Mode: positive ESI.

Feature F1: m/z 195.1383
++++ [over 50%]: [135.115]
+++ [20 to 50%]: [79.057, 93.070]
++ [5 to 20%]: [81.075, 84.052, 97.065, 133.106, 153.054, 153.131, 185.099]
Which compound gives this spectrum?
By mass alone: 97.065 C6H9O+, 93.070 C7H9+. RT 3.7 min.

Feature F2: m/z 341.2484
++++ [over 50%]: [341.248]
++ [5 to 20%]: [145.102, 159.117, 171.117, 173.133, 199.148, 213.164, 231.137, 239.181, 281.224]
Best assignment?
Ion formula probably C23H33O2+. RT 4.7 min.

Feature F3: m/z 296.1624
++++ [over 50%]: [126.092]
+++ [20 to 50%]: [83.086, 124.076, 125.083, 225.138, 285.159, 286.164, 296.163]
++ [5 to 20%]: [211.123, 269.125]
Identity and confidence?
Tentative formulas, best first: C12H27NO5P+, score 0.25. By mass alone: 126.092 C7H12NO+, 124.076 C7H10NO+, 83.086 C6H11+. RT 3.7 min.

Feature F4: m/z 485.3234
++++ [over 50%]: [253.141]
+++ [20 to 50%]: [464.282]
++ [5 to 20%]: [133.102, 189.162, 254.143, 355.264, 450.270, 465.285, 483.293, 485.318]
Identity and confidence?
Ion formula probably C28H46NaO5+. RT 4.4 min.
Peak assignments: 133.102: C10H13+; 253.141: C12H22NaO4+; 355.264: C24H35O2+

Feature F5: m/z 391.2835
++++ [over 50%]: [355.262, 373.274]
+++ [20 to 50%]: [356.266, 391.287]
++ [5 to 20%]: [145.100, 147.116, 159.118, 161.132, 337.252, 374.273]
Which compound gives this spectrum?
Ion formula C24H39O4+; adduct and structure open. A better scan would help confirm this. RT 4.5 min.
Peak assignments: 145.100: C11H13+; 147.116: C11H15+; 161.132: C12H17+; 337.252: C24H33O+ (3 H2O lost); 355.262: C24H35O2+ (2 H2O lost); 373.274: C24H37O3+ (H2O lost); 391.287: C24H39O4+ precursor

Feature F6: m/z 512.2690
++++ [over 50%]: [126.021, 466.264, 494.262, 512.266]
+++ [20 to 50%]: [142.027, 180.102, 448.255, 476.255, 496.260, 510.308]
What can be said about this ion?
Ion formula probably C26H42NO7S+. A better scan would help confirm this. RT 3.9 min.

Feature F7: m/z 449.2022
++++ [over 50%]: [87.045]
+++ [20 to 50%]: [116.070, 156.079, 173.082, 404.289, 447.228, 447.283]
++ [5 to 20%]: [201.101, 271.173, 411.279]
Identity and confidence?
Ion formula probably C20H33O11+. RT 3.7 min.

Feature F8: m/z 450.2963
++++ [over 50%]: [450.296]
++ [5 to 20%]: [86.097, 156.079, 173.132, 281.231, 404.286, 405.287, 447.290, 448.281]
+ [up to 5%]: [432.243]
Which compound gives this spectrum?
By mass alone: 86.097 C5H12N+. RT 3.8 min.

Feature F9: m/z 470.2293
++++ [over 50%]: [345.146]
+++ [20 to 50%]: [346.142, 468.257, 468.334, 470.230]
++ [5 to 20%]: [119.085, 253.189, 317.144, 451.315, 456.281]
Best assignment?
By mass alone: 119.085 C9H11+. RT 4.0 min.

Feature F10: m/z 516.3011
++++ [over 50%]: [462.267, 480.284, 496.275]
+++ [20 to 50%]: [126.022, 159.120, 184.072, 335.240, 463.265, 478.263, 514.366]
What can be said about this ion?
No confident match or formula. RT 3.7 min.

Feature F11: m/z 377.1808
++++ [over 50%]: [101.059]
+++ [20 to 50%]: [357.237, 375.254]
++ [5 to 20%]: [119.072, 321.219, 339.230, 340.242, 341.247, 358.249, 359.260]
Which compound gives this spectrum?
By mass alone: 101.059 C5H9O2+. RT 3.9 min.

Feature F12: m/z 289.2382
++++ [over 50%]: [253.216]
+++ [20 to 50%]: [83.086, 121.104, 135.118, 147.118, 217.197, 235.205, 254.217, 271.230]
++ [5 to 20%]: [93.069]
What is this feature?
Ion formula probably C16H33O4+. A better scan would help confirm this. RT 4.7 min.

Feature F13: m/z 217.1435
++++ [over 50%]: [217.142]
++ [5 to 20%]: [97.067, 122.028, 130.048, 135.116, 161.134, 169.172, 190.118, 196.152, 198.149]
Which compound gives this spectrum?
Ion formula probably C11H21O4+. A better scan would help confirm this. RT 4.0 min.

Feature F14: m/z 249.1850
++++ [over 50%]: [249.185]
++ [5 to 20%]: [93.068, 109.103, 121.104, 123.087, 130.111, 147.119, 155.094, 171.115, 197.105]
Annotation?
Ion formula C16H25O2+; adduct and structure open. A better scan would help confirm this. RT 4.6 min.

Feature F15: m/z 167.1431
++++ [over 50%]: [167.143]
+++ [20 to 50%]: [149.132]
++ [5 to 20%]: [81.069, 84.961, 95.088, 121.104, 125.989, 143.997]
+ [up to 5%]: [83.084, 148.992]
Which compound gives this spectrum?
Ion formula C11H19O+; adduct and structure open. RT 4.4 min.

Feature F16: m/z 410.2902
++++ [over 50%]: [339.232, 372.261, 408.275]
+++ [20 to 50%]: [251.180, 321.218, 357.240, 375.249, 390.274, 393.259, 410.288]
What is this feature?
Ion formula C23H40NO5+; adduct and structure open. RT 4.3 min.

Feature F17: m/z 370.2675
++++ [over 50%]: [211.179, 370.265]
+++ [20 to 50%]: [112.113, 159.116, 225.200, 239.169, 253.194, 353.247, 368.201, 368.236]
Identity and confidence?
By mass alone: 112.113 C7H14N+. RT 4.0 min.

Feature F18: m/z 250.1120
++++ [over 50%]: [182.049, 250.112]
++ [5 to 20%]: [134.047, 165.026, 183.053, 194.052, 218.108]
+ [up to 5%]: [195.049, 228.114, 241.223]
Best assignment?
Tentative formulas, best first: C11H16N5S+, score 0.20. Losses from the precursor: C5H8 to 182.049. By mass alone: 134.047 C5H4N5+. RT 4.1 min.

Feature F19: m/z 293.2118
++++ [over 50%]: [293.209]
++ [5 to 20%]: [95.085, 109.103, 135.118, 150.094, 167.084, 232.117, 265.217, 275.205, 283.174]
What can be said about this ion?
Ion formula C18H29O3+; adduct and structure open. A better scan would help confirm this. RT 4.3 min.

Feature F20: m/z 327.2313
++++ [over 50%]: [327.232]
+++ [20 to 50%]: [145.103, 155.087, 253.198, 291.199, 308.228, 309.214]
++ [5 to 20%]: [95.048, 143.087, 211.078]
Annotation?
Ion formula C22H31O2+; adduct and structure open. A better scan would help confirm this. Much of the strong signal is not assigned to this ion. RT 4.7 min.

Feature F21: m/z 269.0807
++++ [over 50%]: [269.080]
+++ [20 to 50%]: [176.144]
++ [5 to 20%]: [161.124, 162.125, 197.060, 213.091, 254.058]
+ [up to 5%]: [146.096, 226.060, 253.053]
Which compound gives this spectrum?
Ion formula C16H13O4+; adduct and structure open. RT 4.5 min.

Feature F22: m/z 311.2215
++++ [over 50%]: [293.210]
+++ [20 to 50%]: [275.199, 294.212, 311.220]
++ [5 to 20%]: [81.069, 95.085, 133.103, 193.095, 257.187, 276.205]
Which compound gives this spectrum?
Ion formula C18H31O4+; adduct and structure open. A better scan would help confirm this. RT 4.3 min.

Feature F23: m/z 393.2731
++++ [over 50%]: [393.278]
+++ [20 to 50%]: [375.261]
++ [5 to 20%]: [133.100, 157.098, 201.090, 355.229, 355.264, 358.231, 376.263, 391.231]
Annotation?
Unassigned. RT 4.2 min.

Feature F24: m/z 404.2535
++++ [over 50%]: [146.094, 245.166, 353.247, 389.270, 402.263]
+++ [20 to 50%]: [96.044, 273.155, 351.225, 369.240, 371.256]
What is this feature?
By mass alone: 96.044 C5H6NO+. RT 4.0 min.

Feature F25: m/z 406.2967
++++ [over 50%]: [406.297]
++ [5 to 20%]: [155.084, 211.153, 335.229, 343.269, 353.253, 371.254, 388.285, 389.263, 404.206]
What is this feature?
Ion formula C24H40NO4+; adduct and structure open. A better scan would help confirm this. RT 3.7 min.

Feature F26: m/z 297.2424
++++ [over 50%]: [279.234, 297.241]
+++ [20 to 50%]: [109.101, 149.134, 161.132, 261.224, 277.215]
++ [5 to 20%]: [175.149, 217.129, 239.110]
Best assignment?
Ion formula C18H33O3+; adduct and structure open. RT 4.5 min.

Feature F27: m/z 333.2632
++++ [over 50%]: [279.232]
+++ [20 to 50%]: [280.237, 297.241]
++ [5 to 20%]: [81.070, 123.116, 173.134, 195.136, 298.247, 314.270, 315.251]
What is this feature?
Ion formula C18H37O5+; adduct and structure open. A better scan would help confirm this. RT 4.8 min.

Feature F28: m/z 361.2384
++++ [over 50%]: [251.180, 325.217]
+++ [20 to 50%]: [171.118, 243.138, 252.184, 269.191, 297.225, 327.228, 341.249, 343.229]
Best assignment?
Losses from the precursor: H2O to 343.229, 2 H2O to 325.217. RT 4.1 min.

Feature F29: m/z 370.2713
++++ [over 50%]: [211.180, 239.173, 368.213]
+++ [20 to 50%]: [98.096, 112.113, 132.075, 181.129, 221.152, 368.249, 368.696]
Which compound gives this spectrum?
By mass alone: 98.096 C6H12N+. RT 3.5 min.

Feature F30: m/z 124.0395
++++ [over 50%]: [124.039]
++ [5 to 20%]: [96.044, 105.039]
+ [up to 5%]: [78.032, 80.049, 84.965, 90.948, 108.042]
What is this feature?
Tentatively nicotinic acid, O=C(O)c1cccnc1 (C6H5NO2, [M+H]+). RT 4.1 min.

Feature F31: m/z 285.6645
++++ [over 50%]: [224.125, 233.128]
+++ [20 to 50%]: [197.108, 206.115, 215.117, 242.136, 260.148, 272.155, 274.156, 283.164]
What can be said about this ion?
Not annotated. RT 4.7 min.

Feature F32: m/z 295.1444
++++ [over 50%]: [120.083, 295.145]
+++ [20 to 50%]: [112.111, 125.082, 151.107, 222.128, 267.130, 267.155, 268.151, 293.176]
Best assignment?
By mass alone: 151.107 C5H15N2O3+, 125.082 C5H9N4+. RT 3.6 min.

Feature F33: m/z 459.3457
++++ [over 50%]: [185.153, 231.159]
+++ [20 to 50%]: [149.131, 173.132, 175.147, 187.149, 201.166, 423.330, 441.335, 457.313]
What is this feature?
Ion formula probably C29H47O4+. RT 4.4 min.

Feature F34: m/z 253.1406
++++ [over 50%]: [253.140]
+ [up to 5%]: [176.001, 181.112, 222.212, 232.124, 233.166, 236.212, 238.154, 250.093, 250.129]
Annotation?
Ion formula probably C12H22NaO4+. Another ion of the same compound would help confirm this. RT 4.4 min.

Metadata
Source: Mus musculus
MS platform: maXis
Study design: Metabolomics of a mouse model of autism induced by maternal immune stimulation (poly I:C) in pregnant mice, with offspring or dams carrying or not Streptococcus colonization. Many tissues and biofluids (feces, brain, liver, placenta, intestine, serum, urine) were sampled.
Run details: treatment: poly I:C, no Streptococcus; material: cecum
Dataset: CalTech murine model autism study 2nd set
